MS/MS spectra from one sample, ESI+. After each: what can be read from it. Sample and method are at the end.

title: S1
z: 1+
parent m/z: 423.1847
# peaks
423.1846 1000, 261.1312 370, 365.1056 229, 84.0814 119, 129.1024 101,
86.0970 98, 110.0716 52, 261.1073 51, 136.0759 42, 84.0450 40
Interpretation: Low-mass fragments fit 136.0759 C8H10NO+, 129.1024 C6H13N2O+, 110.0716 C5H8N3+, 86.0970 C5H12N+, 84.0814 C5H10N+, 84.0450 C4H6NO+. Commonly read as 86.0970 (leucine or isoleucine immonium), 84.0814 (lysine or pipecolate immonium), though other structures fit. Formula: undetermined. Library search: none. RT = 43 s

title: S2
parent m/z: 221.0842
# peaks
117.0549 1000 C5H9O3+, 99.0445 406 C5H7O2+, 202.9706 250, 81.0341 237 C5H5O+, 179.0736 180 C7H15O3S+ loss of C2H2O,
192.9867 171, 161.0631 115 C7H13O2S+ loss of C2H4O2, 127.0391 68 C6H7O3+ loss of C3H10OS, 85.0290 64 C4H5O2+, 119.0527 59 C5H11OS+
Interpretation: Ion formula probably C9H17O4S+. This spectrum alone may not be enough to confirm it. (p = 0.71). RT = 33 s

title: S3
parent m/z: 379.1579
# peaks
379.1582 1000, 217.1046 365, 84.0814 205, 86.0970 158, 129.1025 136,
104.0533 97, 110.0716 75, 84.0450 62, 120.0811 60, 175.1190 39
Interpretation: Mass differences fit C6H10O5 to 217.1046. Low-mass fragments fit 129.1025 C6H13N2O+, 110.0716 C5H8N3+, 86.0970 C5H12N+, 84.0814 C5H10N+, 84.0450 C4H6NO+. Commonly read as 110.0716 (histidine immonium), 86.0970 (leucine or isoleucine immonium), 84.0814 (lysine or pipecolate immonium), though other structures fit. Formula: undetermined. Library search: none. RT = 52 s

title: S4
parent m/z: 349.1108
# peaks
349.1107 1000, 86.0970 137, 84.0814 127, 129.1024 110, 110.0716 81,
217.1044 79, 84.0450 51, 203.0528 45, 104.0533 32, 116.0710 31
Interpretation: Mass differences fit C6H10O4 to 203.0528. Low-mass fragments fit 129.1024 C6H13N2O+, 116.0710 C5H10NO2+, 110.0716 C5H8N3+, 86.0970 C5H12N+, 84.0814 C5H10N+, 84.0450 C4H6NO+. Commonly read as 110.0716 (histidine immonium), 86.0970 (leucine or isoleucine immonium), 84.0814 (lysine or pipecolate immonium), though other structures fit. Formula: undetermined. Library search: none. RT = 51 s

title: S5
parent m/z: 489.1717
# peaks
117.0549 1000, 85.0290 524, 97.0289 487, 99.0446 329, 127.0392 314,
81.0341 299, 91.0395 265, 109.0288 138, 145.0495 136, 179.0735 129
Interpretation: Ranked ion formulas (unconfirmed): C20H29N2O12+ (score 0.62, explains 87%). If right, neutral C20H28N2O12, [M+H]+. Under C20H29N2O12+: assigned ions: 145.0495 C6H9O4+, 127.0392 C6H7O3+, 117.0549 C5H9O3+, 109.0288 C6H5O2+, 99.0446 C5H7O2+, 97.0289 C5H5O2+, 91.0395 C3H7O3+, 85.0290 C4H5O2+, 81.0341 C5H5O+. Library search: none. RT = 31 s

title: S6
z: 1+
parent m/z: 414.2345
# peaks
155.0815 1000 C7H11N2O2+, 129.1024 900 C6H13N2O+, 84.0814 668 C5H10N+, 86.0970 667 C5H12N+, 169.0972 661 C8H13N2O2+,
414.2342 517 C18H32N5O6+ (precursor), 244.1296 439 C10H18N3O4+, 141.1023 438 C7H13N2O+, 229.1546 398 C11H21N2O3+, 187.1078 348 C8H15N2O3+
Interpretation: Ion formula probably C18H32N5O6+. A better scan would help confirm this. (p = 0.70). RT = 67 s

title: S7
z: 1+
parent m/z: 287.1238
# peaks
287.1236 1000 C12H19N2O6+ (precursor), 86.0970 289 C5H12N+, 228.1103 234 C10H16N2O4+•, 84.0814 188 C5H10N+, 129.1024 176 C6H13N2O+,
209.0919 130 C10H13N2O3+ loss of C2H6O3, 150.0788 111 C8H10N2O+•, 272.1003 95 C11H16N2O6+•, 84.0450 54 C4H6NO+, 116.0709 47 C5H10NO2+
Interpretation: Ion formula probably C12H19N2O6+. (p = 0.67). RT = 55 s

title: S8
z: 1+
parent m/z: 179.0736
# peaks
117.0549 1000 C5H9O3+ loss of C2H6S, 99.0445 162 C5H7O2+ loss of C2H8OS, 179.0724 101 C7H15O3S+ (precursor), 133.1013 81, 129.0370 80 C6H9OS+ loss of CH6O2,
105.0703 58, 161.0960 56, 75.0447 56 C3H7O2+, 119.0860 55, 155.9746 51
Interpretation: Likely formula C7H15O3S ([M]+, ion C7H15O3S+). (p = 0.81). RT = 30 s.
Structure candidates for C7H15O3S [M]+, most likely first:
- (4-carboxy-3-hydroxybutyl)-dimethylsulfanium, C[S+](C)CCC(O)CC(=O)O (0.39)
- COC(=O)C(O)CC[S+](C)C (in silico) (0.03)
- something else (0.58)

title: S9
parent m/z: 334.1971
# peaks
187.1442 1000 C9H19N2O2+, 86.0970 610 C5H12N+, 173.1286 276 C8H17N2O2+, 215.1391 238 C10H19N2O3+, 84.0814 221 C5H10N+,
110.0717 208 C5H8N3+, 334.2019 207, 101.0714 157 C4H9N2O+, 129.1025 156 C6H13N2O+, 84.0450 117 C4H6NO+
Interpretation: Tentatively Leu-Thr-Thr, CC(C)CC(N)C(=O)NC(C(=O)NC(C(=O)O)C(C)O)C(C)O or a related isomer (C14H27N3O6, [M+H]+). (p = 0.51). RT = 73 s.
Structure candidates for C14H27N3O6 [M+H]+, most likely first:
- Leu-Thr-Thr, CC(C)CC(N)C(=O)NC(C(=O)NC(C(=O)O)C(C)O)C(C)O (0.28)
- Ile-Thr-Thr, CCC(C)C(N)C(=O)NC(C(=O)NC(C(=O)O)C(C)O)C(C)O (0.08)
- something else (0.64)

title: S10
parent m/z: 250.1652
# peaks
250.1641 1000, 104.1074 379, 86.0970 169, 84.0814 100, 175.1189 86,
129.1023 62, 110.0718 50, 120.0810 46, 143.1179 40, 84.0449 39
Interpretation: Mass differences fit C6H10O4 to 104.1074. Low-mass fragments fit 143.1179 C7H15N2O+, 129.1023 C6H13N2O+, 110.0718 C5H8N3+, 104.1074 C5H14NO+, 86.0970 C5H12N+, 84.0814 C5H10N+. Commonly read as 104.1074 (choline), 86.0970 (leucine or isoleucine immonium), 84.0814 (lysine or pipecolate immonium), though other structures fit. Ranked ion formulas (unconfirmed): C11H24NO5+ (score 0.27, explains 54%). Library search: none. RT = 52 s

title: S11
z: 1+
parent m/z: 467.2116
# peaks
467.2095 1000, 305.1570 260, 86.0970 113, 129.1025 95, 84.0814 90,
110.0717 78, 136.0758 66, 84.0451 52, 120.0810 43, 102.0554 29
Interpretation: Low-mass fragments fit 136.0758 C8H10NO+, 129.1025 C6H13N2O+, 110.0717 C5H8N3+, 102.0554 C4H8NO2+, 86.0970 C5H12N+, 84.0814 C5H10N+, 84.0451 C4H6NO+. Commonly read as 136.0758 (tyrosine immonium), 110.0717 (histidine immonium), 86.0970 (leucine or isoleucine immonium), though other structures fit. Formula: undetermined. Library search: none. RT = 44 s

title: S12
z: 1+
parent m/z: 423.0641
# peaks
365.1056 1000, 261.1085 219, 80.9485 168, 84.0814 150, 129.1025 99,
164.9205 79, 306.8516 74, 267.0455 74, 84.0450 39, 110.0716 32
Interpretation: Low-mass fragments fit 129.1025 C6H13N2O+, 84.0814 C5H10N+. Formula: undetermined. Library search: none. RT = 38 s

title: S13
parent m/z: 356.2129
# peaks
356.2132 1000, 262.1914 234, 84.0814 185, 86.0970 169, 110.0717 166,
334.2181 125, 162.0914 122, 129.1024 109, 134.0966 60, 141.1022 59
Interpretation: Low-mass fragments fit 141.1022 C7H13N2O+, 134.0966 C9H12N+, 129.1024 C6H13N2O+, 110.0717 C5H8N3+, 86.0970 C5H12N+, 84.0814 C5H10N+. Commonly read as 110.0717 (histidine immonium), 86.0970 (leucine or isoleucine immonium), 84.0814 (lysine or pipecolate immonium), though other structures fit. Formula: undetermined. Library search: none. RT = 61 s

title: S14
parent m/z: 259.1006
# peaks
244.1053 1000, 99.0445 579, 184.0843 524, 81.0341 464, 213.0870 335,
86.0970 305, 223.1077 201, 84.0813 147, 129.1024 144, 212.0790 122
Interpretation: Low-mass fragments fit 99.0445 C5H7O2+, 81.0341 C5H5O+. Formula: undetermined. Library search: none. RT = 42 s

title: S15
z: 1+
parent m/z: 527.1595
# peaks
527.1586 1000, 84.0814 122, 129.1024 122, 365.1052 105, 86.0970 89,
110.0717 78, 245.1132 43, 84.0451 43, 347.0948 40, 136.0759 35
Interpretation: Low-mass fragments fit 136.0759 C8H10NO+, 129.1024 C6H13N2O+, 110.0717 C5H8N3+, 86.0970 C5H12N+, 84.0814 C5H10N+, 84.0451 C4H6NO+. Commonly read as 136.0759 (tyrosine immonium), 110.0717 (histidine immonium), 86.0970 (leucine or isoleucine immonium), though other structures fit. Formula: undetermined. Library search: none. RT = 45 s

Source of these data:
Source given for the study: Lingulodinium
Mass spectrometer: Q Exactive
Setting: coastal pier, red tide bloom
Method: positive mode
Material: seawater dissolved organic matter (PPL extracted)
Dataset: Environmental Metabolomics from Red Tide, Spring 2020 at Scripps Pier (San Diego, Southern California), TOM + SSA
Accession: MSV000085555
